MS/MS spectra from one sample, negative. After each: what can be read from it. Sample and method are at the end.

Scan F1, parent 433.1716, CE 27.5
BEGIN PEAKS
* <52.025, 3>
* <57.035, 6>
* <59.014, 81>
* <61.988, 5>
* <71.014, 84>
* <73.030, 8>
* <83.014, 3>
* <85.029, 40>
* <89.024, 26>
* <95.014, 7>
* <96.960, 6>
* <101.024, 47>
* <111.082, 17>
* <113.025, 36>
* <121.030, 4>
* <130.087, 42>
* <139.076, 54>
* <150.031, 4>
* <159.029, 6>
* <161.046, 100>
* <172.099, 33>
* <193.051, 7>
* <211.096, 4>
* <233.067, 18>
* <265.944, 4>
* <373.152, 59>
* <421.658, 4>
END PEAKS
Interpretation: C19H29O11-; most likely C17H26O9 as [M+CH3COO]-. No structure assigned. Confidence 0.77.
Peak formulas, by exact mass: 57.035: C3H5O-; 59.014: C2H3O2-; 71.014: C3H3O2-; 73.030: C3H5O2-; 85.029: C4H5O2-; 89.024: C3H5O3-; 95.014: C5H3O2-; 101.024: C4H5O3-; 111.082: C7H11O-; 113.025: C5H5O3-; 121.030: C7H5O2-; 139.076: C8H11O2-; 159.029: C6H7O5-; 161.046: C6H9O5-; 193.051: C10H9O4-; 233.067: C9H13O7-; 373.152: C17H25O9- (C2H4O2 lost)

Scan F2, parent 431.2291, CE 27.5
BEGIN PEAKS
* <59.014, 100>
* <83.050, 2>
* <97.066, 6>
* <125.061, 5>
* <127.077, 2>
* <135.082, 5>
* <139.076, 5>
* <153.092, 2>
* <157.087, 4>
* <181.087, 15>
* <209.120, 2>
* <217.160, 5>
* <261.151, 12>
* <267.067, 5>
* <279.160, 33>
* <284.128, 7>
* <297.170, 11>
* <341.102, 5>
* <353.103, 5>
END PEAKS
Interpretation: Low-mass fragments fit 135.082 C9H11O-, 125.061 C7H9O2-, 97.066 C6H9O-, 59.014 C2H3O2-. Formula: undetermined. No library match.

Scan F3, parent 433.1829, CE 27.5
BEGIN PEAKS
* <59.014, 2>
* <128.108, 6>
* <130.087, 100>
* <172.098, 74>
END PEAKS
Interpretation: Formula candidates: C18H29N2O10- (96% of fragment height). Under C18H29N2O10-: fragments: 172.098 C8H14NO3-, 130.087 C6H12NO2-, 128.108 C7H14NO-. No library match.

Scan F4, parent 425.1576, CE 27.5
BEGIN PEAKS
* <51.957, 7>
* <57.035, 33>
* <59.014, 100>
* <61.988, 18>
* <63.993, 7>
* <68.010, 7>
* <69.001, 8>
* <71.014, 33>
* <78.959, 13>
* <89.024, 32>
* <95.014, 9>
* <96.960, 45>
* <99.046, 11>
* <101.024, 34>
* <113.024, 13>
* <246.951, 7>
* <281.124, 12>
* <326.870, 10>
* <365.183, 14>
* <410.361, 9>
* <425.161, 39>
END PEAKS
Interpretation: Low-mass fragments fit 113.024 C5H5O3-, 101.024 C4H5O3-, 99.046 C5H7O2-, 95.014 C5H3O2-, 89.024 C3H5O3-, 71.014 C3H3O2-, 59.014 C2H3O2-, 57.035 C3H5O-. Possible markers: 89.024 (lactate). Formula candidates: C20H29N2O4S2- (68% of fragment height). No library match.

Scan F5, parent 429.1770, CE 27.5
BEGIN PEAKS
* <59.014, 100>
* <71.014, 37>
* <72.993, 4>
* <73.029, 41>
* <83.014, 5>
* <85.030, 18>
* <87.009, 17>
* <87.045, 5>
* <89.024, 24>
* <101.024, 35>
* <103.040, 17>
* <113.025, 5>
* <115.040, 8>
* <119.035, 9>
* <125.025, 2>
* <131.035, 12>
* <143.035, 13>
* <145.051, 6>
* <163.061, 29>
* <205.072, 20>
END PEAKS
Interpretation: [M-H]- of C20H30O10; probably 2-Phenylethyl D-rutinoside, CC1OC(OCC2OC(OCCc3ccccc3)C(O)C(O)C2O)C(O)C(O)C1O or a near isomer. Class: Organooxygen compounds. Confidence 0.81.
Peak formulas, by exact mass: 59.014: C2H3O2-; 71.014: C3H3O2-; 72.993: C2HO3-; 73.029: C3H5O2-; 83.014: C4H3O2-; 85.030: C4H5O2-; 87.009: C3H3O3-; 87.045: C4H7O2-; 89.024: C3H5O3-; 101.024: C4H5O3-; 103.040: C4H7O3-; 113.025: C5H5O3-; 115.040: C5H7O3-; 119.035: C4H7O4-; 131.035: C5H7O4-; 143.035: C6H7O4-; 145.051: C6H9O4-; 163.061: C6H11O5-; 205.072: C8H13O6-
Chance of each structure for C20H30O10 [M-H]-: 2-Phenylethyl D-rutinoside, CC1OC(OCC2OC(OCCc3ccccc3)C(O)C(O)C2O)C(O)C(O)C1O: 0.36; not listed: 0.64

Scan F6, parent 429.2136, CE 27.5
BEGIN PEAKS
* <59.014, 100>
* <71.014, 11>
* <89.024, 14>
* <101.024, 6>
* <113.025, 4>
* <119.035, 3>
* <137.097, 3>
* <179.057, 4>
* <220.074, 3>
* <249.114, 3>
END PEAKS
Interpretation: C21H33O9-; most likely C21H34O9 as [M-H]-. No structure assigned. Confidence 0.74.
Peak formulas, by exact mass: 59.014: C2H3O2-; 71.014: C3H3O2-; 89.024: C3H5O3-; 101.024: C4H5O3-

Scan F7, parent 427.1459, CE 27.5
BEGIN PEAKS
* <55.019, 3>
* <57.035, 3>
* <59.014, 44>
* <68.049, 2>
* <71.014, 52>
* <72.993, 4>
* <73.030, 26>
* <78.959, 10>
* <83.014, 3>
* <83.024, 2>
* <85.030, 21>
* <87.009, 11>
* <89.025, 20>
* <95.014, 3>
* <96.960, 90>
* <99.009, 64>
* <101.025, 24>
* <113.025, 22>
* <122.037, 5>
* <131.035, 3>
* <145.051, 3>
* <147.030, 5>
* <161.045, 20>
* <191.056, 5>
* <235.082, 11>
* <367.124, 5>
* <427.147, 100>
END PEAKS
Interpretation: C16H27O13-; most likely C16H28O13 as [M-H]-. No structure assigned. Class: Organooxygen compounds. Confidence 0.80.
Peak formulas, by exact mass: 59.014: C2H3O2-; 71.014: C3H3O2-; 72.993: C2HO3-; 73.030: C3H5O2-; 85.030: C4H5O2-; 87.009: C3H3O3-; 89.025: C3H5O3-; 99.009: C4H3O3-; 101.025: C4H5O3-; 113.025: C5H5O3-; 147.030: C5H7O5-; 161.045: C6H9O5-; 191.056: C7H11O6-; 235.082: C9H15O7- (C7H12O6 lost); 367.124: C14H23O11- (C2H4O2 lost); 427.147: precursor
Chance of each structure: COC1OC(CO)C(OC2OC(CO)C(O)C2OC2OC(CO)C(O)C2O)C1O as [M-H]-: 0.18; C=CCOC1C(OC2(CO)OC(CO)C(O)C2O)OC(CO)C(O)C1O as [M+HCOO]-: 0.13; CC1OC(OC2OCC(O)C(OC3OCC(O)C(O)C3O)C2O)C(O)C(O)C1O as [M-H]-: 0.05; COC1OC(OC2C(COC3OC(CO)C(O)C3O)OC(OC)C2O)C(O)C1O as [M-H]-: 0.05; not listed: 0.59

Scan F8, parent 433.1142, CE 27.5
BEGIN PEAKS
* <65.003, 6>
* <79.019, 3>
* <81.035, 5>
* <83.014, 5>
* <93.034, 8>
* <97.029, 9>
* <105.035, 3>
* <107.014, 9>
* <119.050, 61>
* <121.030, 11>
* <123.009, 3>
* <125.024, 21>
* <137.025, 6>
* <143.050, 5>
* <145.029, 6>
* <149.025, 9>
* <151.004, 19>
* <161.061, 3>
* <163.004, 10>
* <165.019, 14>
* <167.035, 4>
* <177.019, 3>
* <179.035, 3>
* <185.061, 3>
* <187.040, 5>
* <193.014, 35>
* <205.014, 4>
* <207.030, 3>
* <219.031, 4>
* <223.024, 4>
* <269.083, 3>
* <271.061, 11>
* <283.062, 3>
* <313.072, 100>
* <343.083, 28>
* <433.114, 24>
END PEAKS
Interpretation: [M-H]- of C21H22O10; probably 8-C-Glucosylnaringenin, O=C1CC(c2ccc(O)cc2)Oc2c1c(O)cc(O)c2C1OC(CO)C(O)C(O)C1O or a near isomer. Class: Flavonoids. Confidence 0.84.
Peak formulas, by exact mass: 65.003: C4HO-; 81.035: C5H5O-; 83.014: C4H3O2-; 93.034: C6H5O-; 97.029: C5H5O2-; 119.050: C8H7O-; 121.030: C7H5O2-; 125.024: C6H5O3-; 137.025: C7H5O3-; 143.050: C10H7O-; 145.029: C9H5O2-; 149.025: C8H5O3-; 165.019: C8H5O4-; 187.040: C11H7O3-; 193.014: C9H5O5-; 223.024: C10H7O6-; 271.061: C15H11O5- (C6H10O5 lost); 313.072: C17H13O6- (C4H8O4 lost); 343.083: C18H15O7- (C3H6O3 lost); 433.114: precursor
Chance of each structure for C21H22O10 [M-H]-: Hemiphloin, O=C1CC(c2ccc(O)cc2)Oc2cc(O)c(C3OC(CO)C(O)C(O)C3O)c(O)c21: 0.17; 8-C-Glucosylnaringenin, O=C1CC(c2ccc(O)cc2)Oc2c1c(O)cc(O)c2C1OC(CO)C(O)C(O)C1O: 0.13; not listed: 0.70

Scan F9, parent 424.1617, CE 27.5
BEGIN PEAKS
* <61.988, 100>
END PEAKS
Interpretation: Best ion formula, uncertain: C20H26NO9-. Confidence 0.79.

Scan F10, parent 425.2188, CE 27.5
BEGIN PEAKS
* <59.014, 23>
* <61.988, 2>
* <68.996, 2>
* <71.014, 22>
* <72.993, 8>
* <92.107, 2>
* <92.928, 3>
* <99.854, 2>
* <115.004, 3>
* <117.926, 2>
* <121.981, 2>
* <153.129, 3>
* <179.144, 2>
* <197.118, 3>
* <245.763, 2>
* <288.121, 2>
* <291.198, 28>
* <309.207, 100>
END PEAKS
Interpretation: C22H33O8-; most likely C22H34O8 as [M-H]-. No structure assigned. Confidence 0.84.
Peak formulas, by exact mass: 59.014: C2H3O2-; 71.014: C3H3O2-; 72.993: C2HO3-; 291.198: C18H27O3- (C4H6O5 lost); 309.207: C18H29O4- (C4H4O4 lost)

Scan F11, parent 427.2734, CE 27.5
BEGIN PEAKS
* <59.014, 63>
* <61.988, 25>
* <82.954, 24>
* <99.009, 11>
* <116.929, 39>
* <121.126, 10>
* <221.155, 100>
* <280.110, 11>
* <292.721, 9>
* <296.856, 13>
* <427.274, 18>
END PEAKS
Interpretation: Low-mass fragments fit 99.009 C4H3O3-, 59.014 C2H3O2-. Formula: undetermined. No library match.

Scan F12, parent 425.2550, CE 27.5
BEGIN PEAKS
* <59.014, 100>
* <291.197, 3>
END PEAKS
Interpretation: The ion is C23H37O7-. Confidence 0.97.
Peak formulas, by exact mass: 59.014: C2H3O2-

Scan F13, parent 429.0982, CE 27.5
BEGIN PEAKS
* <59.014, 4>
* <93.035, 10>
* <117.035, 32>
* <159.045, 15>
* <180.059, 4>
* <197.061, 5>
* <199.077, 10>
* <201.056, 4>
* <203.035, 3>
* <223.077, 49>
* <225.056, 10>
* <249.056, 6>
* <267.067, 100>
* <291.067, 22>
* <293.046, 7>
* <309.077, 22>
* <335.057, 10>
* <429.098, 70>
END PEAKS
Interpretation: Best ion formula, uncertain: C25H17O7-. Confidence 0.86.
Peak formulas, by exact mass: 93.035: C6H5O-; 117.035: C8H5O-; 159.045: C10H7O2-; 197.061: C13H9O2-; 199.077: C13H11O2-; 223.077: C15H11O2-; 225.056: C14H9O3-; 249.056: C16H9O3- (C9H8O4 lost); 267.067: C16H11O4- (C9H6O3 lost); 291.067: C18H11O4- (C7H6O3 lost); 293.046: C17H9O5- (C8H8O2 lost); 309.077: C18H13O5- (C7H4O2 lost); 335.057: C19H11O6- (C6H6O lost); 429.098: precursor

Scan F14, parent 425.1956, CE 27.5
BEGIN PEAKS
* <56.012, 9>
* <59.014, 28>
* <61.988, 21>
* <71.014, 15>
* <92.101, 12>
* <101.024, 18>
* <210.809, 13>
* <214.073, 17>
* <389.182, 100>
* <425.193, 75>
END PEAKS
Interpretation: Low-mass fragments fit 101.024 C4H5O3-, 71.014 C3H3O2-, 59.014 C2H3O2-. Formula: undetermined. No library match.

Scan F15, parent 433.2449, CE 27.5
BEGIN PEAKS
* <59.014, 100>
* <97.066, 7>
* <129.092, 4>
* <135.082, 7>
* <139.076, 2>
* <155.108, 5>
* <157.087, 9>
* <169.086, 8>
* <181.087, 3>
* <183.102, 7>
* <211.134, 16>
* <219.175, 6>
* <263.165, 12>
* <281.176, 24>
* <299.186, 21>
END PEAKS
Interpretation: Formula candidates: C21H37O9- (85% of fragment height). Under C21H37O9-: peaks explained: 299.186 C16H27O5-, 281.176 C16H25O4-, 219.175 C15H23O-, 211.134 C12H19O3-, 183.102 C10H15O3-, 169.086 C9H13O3-, 157.087 C8H13O3-, 155.108 C9H15O2-, 135.082 C9H11O-, 129.092 C7H13O2-, 97.066 C6H9O-, 59.014 C2H3O2-. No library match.

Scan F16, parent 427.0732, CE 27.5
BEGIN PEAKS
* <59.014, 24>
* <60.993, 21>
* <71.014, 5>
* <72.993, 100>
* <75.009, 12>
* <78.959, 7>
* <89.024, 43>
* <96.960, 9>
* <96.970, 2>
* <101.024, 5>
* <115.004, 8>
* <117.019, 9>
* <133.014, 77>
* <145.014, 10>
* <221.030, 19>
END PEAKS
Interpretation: Formula candidates: C14H19O15- (86% of fragment height). Under C14H19O15-: main product ions: 221.030 C7H9O8-, 145.014 C5H5O5-, 133.014 C4H5O5-, 117.019 C4H5O4-, 115.004 C4H3O4-, 101.024 C4H5O3-, 89.024 C3H5O3-, 75.009 C2H3O3-, 72.993 C2HO3-, 71.014 C3H3O2-, 60.993 CHO3-, 59.014 C2H3O2-. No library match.

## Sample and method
Species named by the depositors: Cycas revoluta
Mass spectrometer: Q Exactive
Data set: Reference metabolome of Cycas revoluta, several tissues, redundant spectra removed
